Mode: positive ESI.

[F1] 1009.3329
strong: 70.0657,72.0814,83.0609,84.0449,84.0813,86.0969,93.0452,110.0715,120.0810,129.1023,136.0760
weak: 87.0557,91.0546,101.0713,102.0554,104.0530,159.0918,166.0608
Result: Low-mass fragments fit 120.0810 C8H10N+, 110.0715 C5H8N3+, 86.0969 C5H12N+, 84.0813 C5H10N+, 70.0657 C4H8N+. No confident formula. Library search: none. Observed at 353 s.

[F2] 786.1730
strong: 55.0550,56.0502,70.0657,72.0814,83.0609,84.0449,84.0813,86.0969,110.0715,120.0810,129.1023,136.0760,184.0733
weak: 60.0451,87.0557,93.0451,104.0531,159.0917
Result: Low-mass fragments fit 110.0715 C5H8N3+, 86.0969 C5H12N+, 84.0813 C5H10N+, 72.0814 C4H10N+, 70.0657 C4H8N+. No confident formula. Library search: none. Observed at 354 s.

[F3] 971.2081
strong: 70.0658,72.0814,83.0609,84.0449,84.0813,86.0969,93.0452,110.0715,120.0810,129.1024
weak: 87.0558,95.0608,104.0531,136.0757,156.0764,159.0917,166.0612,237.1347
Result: Low-mass fragments fit 110.0715 C5H8N3+, 86.0969 C5H12N+, 84.0813 C5H10N+, 72.0814 C4H10N+, 70.0658 C4H8N+. No confident formula. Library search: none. Observed at 354 s.

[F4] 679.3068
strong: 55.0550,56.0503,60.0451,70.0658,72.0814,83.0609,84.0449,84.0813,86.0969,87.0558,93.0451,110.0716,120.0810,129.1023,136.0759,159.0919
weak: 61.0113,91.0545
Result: Low-mass fragments fit 110.0716 C5H8N3+, 86.0969 C5H12N+, 84.0813 C5H10N+, 72.0814 C4H10N+, 70.0658 C4H8N+. No confident formula. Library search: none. Observed at 354 s.

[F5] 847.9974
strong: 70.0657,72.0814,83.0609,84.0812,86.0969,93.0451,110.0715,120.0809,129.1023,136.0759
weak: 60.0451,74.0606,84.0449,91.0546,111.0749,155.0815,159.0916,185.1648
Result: Low-mass fragments fit 110.0715 C5H8N3+, 86.0969 C5H12N+, 84.0812 C5H10N+, 72.0814 C4H10N+, 70.0657 C4H8N+. No confident formula. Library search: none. Observed at 355 s.

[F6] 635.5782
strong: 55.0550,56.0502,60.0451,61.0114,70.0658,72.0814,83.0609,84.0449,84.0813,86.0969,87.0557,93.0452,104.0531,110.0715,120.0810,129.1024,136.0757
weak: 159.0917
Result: Low-mass fragments fit 110.0715 C5H8N3+, 86.0969 C5H12N+, 84.0813 C5H10N+, 72.0814 C4H10N+, 70.0658 C4H8N+. No confident formula. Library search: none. Observed at 355 s.

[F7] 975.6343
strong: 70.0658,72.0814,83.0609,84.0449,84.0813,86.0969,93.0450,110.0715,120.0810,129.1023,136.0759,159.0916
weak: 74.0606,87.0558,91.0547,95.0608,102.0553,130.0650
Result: Low-mass fragments fit 120.0810 C8H10N+, 110.0715 C5H8N3+, 86.0969 C5H12N+, 84.0813 C5H10N+, 70.0658 C4H8N+. No confident formula. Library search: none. Observed at 355 s.

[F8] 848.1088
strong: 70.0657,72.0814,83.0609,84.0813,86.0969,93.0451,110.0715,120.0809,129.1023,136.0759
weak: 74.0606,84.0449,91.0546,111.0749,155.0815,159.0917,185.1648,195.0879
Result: Low-mass fragments fit 110.0715 C5H8N3+, 86.0969 C5H12N+, 84.0813 C5H10N+, 72.0814 C4H10N+, 70.0657 C4H8N+. No confident formula. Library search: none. Observed at 356 s.

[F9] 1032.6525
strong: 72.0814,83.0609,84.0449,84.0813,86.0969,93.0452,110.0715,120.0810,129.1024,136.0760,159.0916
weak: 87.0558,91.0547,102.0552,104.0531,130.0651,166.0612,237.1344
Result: Low-mass fragments fit 120.0810 C8H10N+, 110.0715 C5H8N3+, 86.0969 C5H12N+, 84.0813 C5H10N+, 72.0814 C4H10N+. No confident formula. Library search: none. Observed at 357 s.

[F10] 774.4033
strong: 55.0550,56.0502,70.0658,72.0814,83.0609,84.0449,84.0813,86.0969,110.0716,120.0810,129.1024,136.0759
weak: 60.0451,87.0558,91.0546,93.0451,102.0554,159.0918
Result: Low-mass fragments fit 110.0716 C5H8N3+, 86.0969 C5H12N+, 84.0813 C5H10N+, 72.0814 C4H10N+, 70.0658 C4H8N+. No confident formula. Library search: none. Observed at 357 s.

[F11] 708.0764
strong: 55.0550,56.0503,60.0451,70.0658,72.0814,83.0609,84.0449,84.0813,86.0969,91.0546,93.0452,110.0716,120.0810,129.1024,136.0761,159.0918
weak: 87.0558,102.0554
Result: Low-mass fragments fit 120.0810 C8H10N+, 86.0969 C5H12N+, 84.0813 C5H10N+, 72.0814 C4H10N+, 70.0658 C4H8N+. No confident formula. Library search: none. Observed at 358 s.

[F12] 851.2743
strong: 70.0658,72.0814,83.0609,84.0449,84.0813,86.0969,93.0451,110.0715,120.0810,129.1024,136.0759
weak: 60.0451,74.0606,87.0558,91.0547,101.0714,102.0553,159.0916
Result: Low-mass fragments fit 110.0715 C5H8N3+, 86.0969 C5H12N+, 84.0813 C5H10N+, 72.0814 C4H10N+, 70.0658 C4H8N+. No confident formula. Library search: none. Observed at 358 s.

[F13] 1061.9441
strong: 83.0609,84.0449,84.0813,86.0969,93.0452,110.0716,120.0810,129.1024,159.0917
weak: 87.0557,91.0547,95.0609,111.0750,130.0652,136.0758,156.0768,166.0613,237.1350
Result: Low-mass fragments fit 120.0810 C8H10N+, 86.0969 C5H12N+, 84.0813 C5H10N+, 84.0449 C4H6NO+, 83.0609 C4H7N2+. No confident formula. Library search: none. Observed at 359 s.

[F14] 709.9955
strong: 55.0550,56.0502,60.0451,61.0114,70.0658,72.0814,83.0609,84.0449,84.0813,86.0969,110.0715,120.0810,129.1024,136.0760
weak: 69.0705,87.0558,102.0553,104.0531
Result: Low-mass fragments fit 110.0715 C5H8N3+, 86.0969 C5H12N+, 84.0813 C5H10N+, 72.0814 C4H10N+, 70.0658 C4H8N+. No confident formula. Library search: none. Observed at 360 s.

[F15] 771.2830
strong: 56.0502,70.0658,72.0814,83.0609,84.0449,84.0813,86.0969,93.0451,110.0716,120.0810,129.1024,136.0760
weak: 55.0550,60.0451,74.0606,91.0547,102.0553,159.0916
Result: Low-mass fragments fit 110.0716 C5H8N3+, 86.0969 C5H12N+, 84.0813 C5H10N+, 72.0814 C4H10N+, 70.0658 C4H8N+. No confident formula. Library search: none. Observed at 361 s.

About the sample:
Organism: Golden Syrian hamster
Instrument: Q Exactive Plus
Method: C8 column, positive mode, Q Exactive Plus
Material: spleen
Treatment: antibiotics
Health: infected with Leishmania donovani
Dataset: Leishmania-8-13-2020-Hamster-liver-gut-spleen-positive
